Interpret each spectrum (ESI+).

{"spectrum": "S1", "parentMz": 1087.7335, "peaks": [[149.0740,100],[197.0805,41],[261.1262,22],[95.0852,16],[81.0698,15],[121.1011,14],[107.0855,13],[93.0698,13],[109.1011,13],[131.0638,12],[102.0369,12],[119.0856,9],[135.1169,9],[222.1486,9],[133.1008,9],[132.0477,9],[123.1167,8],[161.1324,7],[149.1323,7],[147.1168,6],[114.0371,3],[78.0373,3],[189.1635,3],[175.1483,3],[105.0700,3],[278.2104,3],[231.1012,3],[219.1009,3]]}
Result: By mass alone: 161.1324 C12H17+, 149.1323 C11H17+, 147.1168 C11H15+, 135.1169 C10H15+, 133.1008 C10H13+, 123.1167 C9H15+, 121.1011 C9H13+, 119.0856 C9H11+, 109.1011 C8H13+, 107.0855 C8H11+, 95.0852 C7H11+, 93.0698 C7H9+, 81.0698 C6H9+. Retention time: 1111 s. Collision energy 27.5.

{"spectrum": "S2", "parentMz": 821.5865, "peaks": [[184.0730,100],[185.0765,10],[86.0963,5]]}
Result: Best ion formula, uncertain: C47H83NO8P+. The spectrum may be mixed. Retention time: 1112 s. Collision energy 27.5.

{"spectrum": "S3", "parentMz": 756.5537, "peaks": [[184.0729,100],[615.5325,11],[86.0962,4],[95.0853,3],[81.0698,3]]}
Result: Best ion formula, uncertain: C42H79NO8P+. Retention time: 1112 s. Collision energy 27.5.
Annotated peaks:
615.5325 C40H71O4+ (loss of C2H8NO4P)
86.0962 C5H12N+

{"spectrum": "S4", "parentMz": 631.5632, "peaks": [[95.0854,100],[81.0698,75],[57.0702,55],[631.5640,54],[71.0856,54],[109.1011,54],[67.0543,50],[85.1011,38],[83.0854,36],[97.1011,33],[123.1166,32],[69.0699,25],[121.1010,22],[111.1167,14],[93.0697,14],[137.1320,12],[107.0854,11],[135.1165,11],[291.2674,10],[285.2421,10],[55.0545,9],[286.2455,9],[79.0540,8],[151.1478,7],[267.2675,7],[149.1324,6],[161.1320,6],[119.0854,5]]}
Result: Ion formula C41H75O4+; adduct and structure open. A better scan would help confirm this. Retention time: 1113 s. Collision energy 27.5.
Annotated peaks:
631.5640 precursor
291.2674 C20H35O+
285.2421 C17H33O3+
267.2675 C18H35O+
161.1320 C12H17+
151.1478 C11H19+
149.1324 C11H17+
137.1320 C10H17+
135.1165 C10H15+
123.1166 C9H15+
121.1010 C9H13+
119.0854 C9H11+
111.1167 C8H15+
109.1011 C8H13+
107.0854 C8H11+
97.1011 C7H13+
95.0854 C7H11+
93.0697 C7H9+
85.1011 C6H13+
83.0854 C6H11+
81.0698 C6H9+
79.0540 C6H7+
71.0856 C5H11+
69.0699 C5H9+
67.0543 C5H7+
57.0702 C4H9+
55.0545 C4H7+

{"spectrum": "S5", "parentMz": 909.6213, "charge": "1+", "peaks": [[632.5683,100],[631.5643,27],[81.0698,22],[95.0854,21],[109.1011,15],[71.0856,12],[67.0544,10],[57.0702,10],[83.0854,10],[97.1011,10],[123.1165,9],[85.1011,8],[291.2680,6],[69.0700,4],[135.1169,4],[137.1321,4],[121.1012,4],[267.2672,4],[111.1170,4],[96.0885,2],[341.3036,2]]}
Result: Ion formula C47H91NO13P+; adduct and structure open. What was isolated is the M+1 isotope of that ion. Retention time: 1113 s. Collision energy 27.5.

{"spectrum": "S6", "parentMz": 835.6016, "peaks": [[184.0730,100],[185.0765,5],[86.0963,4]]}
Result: Lipid PC 40:6 (C48H84NO8P, [M+H]+); chains and positions are not fixed. What was isolated is the M+1 isotope of that ion. Retention time: 1114 s. Collision energy 27.5.

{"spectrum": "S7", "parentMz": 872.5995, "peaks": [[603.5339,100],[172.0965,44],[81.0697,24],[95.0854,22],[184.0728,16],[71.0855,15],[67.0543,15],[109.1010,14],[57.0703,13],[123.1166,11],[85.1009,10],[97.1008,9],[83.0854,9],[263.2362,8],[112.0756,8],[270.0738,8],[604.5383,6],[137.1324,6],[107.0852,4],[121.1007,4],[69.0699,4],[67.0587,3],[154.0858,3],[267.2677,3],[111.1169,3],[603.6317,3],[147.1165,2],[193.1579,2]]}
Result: C47H87NO11P+; most likely C47H86NO11P as [M+H]+. No structure assigned. Retention time: 1118 s. Collision energy 27.5.
Annotated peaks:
603.5339 C39H71O4+
270.0738 C8H17NO7P+
263.2362 C18H31O+
172.0965 C8H14NO3+
137.1324 C10H17+
123.1166 C9H15+
112.0756 C6H10NO+
109.1010 C8H13+
97.1008 C7H13+
95.0854 C7H11+
85.1009 C6H13+
83.0854 C6H11+
81.0697 C6H9+
71.0855 C5H11+
67.0543 C5H7+
57.0703 C4H9+

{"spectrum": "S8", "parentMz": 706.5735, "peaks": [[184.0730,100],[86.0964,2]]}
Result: C39H81NO7P+; most likely C39H80NO7P as [M+H]+. No structure assigned. Retention time: 1120 s. Collision energy 27.5.

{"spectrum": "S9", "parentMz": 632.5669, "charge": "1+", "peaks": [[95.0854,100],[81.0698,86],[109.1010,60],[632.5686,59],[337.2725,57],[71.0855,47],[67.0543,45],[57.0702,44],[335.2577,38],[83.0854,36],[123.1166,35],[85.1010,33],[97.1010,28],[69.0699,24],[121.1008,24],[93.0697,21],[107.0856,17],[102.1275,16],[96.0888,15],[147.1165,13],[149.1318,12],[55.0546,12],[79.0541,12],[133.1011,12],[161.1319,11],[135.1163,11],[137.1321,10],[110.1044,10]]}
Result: Best ion formula, uncertain: C41H75O4+. Retention time: 1121 s. Collision energy 27.5.

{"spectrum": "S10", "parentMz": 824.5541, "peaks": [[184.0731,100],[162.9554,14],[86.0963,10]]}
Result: Likely the lipid PC 36:2 (C44H84NO8P, [M+K]+). This ion alone may not settle the call. The spectrum may be mixed. Retention time: 1123 s. Collision energy 27.5.
Annotated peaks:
162.9554 C2H5KO4P+
86.0963 C5H12N+

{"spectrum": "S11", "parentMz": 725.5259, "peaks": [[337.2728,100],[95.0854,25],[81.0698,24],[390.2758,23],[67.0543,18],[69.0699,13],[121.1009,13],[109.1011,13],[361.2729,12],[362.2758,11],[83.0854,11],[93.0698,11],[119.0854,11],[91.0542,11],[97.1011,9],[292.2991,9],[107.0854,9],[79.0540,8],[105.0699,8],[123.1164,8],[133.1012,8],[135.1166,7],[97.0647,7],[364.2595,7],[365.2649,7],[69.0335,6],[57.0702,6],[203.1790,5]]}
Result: Best ion formula, uncertain: C41H75NO7P+. What was isolated is the M+1 isotope of that ion. Retention time: 1123 s. Collision energy 27.5.

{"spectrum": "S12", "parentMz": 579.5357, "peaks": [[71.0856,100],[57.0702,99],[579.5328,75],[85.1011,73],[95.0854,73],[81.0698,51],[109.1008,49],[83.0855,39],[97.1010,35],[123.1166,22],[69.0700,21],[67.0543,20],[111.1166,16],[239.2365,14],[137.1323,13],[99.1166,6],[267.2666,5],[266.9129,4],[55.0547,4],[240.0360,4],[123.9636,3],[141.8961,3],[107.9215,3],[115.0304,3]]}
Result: C37H71O4+; most likely C37H72O5 as [M+H-H2O]+. No structure assigned. Likely class: Glycerolipids. Retention time: 1124 s. Collision energy 27.5.
Annotated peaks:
579.5328 precursor
239.2365 C16H31O+
137.1323 C10H17+
123.1166 C9H15+
111.1166 C8H15+
109.1008 C8H13+
99.1166 C7H15+
97.1010 C7H13+
95.0854 C7H11+
85.1011 C6H13+
83.0855 C6H11+
81.0698 C6H9+
71.0856 C5H11+
69.0700 C5H9+
67.0543 C5H7+
57.0702 C4H9+

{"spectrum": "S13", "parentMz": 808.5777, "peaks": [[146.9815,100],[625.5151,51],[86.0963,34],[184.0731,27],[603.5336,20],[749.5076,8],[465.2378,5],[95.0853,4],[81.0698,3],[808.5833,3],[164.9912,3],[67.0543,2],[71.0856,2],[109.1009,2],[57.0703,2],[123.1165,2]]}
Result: C44H84NNaO8P+; most likely C44H84NO8P as [M+Na]+. No structure assigned. Retention time: 1124 s. Collision energy 27.5.
Annotated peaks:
808.5833 precursor
749.5076 C41H75NaO8P+ (loss of C3H9N)
465.2378 C23H39NaO6P+
146.9815 C2H5NaO4P+
86.0963 C5H12N+

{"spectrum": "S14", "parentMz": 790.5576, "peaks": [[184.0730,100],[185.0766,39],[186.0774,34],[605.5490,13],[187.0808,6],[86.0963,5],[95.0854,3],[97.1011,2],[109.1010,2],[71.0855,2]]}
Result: C42H81NO10P+; most likely C42H80NO10P as [M+H]+. No structure assigned. The spectrum may be mixed. Retention time: 1125 s. Collision energy 27.5.
Annotated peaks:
605.5490 C39H73O4+ (loss of C3H8NO6P)
86.0963 C5H12N+

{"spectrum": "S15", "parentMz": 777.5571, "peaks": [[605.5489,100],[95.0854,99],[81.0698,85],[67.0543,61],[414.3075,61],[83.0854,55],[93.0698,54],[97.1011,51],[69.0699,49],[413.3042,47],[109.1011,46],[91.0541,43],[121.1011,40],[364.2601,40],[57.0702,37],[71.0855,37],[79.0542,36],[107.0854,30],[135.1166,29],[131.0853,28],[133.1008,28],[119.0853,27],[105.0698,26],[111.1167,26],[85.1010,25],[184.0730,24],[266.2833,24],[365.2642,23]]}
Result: Best ion formula, uncertain: C45H79NO7P+. What was isolated is the M+1 isotope of that ion. Retention time: 1126 s. Collision energy 27.5.

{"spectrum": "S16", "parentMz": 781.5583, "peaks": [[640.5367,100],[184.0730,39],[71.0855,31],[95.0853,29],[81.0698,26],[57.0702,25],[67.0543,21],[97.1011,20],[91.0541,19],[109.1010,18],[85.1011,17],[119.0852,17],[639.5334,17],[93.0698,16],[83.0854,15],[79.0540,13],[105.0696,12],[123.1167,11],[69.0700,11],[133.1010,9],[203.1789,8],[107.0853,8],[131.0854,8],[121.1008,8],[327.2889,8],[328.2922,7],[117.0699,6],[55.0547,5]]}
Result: By mass alone: 133.1010 C10H13+, 131.0854 C10H11+, 123.1167 C9H15+, 121.1008 C9H13+, 119.0852 C9H11+, 117.0699 C9H9+, 109.1010 C8H13+, 107.0853 C8H11+, 105.0696 C8H9+, 97.1011 C7H13+, 95.0853 C7H11+, 93.0698 C7H9+, 91.0541 C7H7+, 85.1011 C6H13+, 83.0854 C6H11+, 81.0698 C6H9+, 79.0540 C6H7+, 71.0855 C5H11+, 69.0700 C5H9+, 67.0543 C5H7+, 57.0702 C4H9+, 55.0547 C4H7+. Retention time: 1127 s. Collision energy 27.5.

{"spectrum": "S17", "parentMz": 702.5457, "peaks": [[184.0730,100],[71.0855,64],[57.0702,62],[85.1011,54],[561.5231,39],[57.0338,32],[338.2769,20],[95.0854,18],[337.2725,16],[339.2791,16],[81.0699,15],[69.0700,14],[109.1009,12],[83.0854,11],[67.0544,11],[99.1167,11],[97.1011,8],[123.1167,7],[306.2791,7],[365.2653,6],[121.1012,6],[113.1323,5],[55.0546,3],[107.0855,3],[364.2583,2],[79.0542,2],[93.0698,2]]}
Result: By mass alone: 123.1167 C9H15+, 121.1012 C9H13+, 113.1323 C8H17+, 109.1009 C8H13+, 99.1167 C7H15+, 97.1011 C7H13+, 95.0854 C7H11+, 85.1011 C6H13+, 83.0854 C6H11+, 81.0699 C6H9+, 71.0855 C5H11+, 69.0700 C5H9+, 67.0544 C5H7+, 57.0702 C4H9+, 57.0338 C3H5O+. Retention time: 1127 s. Collision energy 27.5.

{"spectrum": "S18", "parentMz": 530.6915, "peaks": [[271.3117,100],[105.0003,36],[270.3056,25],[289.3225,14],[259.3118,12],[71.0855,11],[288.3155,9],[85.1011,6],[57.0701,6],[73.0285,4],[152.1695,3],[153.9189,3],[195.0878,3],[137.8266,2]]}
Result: By mass alone: 85.1011 C6H13+, 71.0855 C5H11+, 57.0701 C4H9+. Retention time: 1127 s. Collision energy 27.5.

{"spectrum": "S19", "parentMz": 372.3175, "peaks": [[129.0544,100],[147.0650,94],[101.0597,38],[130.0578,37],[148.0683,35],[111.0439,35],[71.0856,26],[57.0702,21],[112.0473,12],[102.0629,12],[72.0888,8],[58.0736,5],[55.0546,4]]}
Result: By mass alone: 147.0650 C6H11O4+, 129.0544 C6H9O3+, 111.0439 C6H7O2+, 101.0597 C5H9O2+, 71.0856 C5H11+, 57.0702 C4H9+. Retention time: 1127 s. Collision energy 27.5.

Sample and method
MS platform: Thermo Q Exactive Orbitrap
Study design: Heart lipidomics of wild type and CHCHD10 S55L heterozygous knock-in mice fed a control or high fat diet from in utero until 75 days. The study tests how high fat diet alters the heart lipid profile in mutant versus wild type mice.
Sample: run type: pooled QC; method: positive mode; treatment: Control Diet; sample source: Heart; genotype: CHCHD10 S55L Het
Study: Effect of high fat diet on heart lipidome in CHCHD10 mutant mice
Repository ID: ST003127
